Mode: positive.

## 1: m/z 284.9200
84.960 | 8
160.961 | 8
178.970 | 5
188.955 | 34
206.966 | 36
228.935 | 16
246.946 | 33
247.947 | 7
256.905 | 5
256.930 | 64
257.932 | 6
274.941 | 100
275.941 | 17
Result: Likely inorganic or metal-containing ion. Observed at 0.2 min.

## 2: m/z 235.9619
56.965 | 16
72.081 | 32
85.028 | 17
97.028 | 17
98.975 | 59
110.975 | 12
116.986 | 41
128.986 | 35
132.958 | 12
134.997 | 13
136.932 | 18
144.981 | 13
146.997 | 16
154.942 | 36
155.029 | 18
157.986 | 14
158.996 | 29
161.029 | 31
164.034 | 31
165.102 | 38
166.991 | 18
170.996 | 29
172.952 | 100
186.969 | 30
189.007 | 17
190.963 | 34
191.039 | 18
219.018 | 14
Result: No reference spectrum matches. No formula scored well. Observed at 0.3 min.

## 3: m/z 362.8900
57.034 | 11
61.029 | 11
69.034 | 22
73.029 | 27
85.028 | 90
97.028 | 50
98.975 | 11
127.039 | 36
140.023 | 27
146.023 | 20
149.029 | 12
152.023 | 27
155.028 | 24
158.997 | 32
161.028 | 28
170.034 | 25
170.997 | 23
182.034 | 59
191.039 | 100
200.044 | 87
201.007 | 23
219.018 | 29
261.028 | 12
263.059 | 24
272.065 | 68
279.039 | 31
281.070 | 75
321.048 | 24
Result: Likely inorganic or metal-containing ion. This scan alone may not settle the call. Observed at 0.2 min.

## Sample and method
Organism or sample type: Homo sapiens
Mass spectrometer: Q Exactive
Treatment: sleep restriction/sleep loss
Material: stool
Method: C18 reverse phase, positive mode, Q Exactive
Time: visit 2
Extract: ethanol-water (9:1)
Title: ONR Primary - Stool
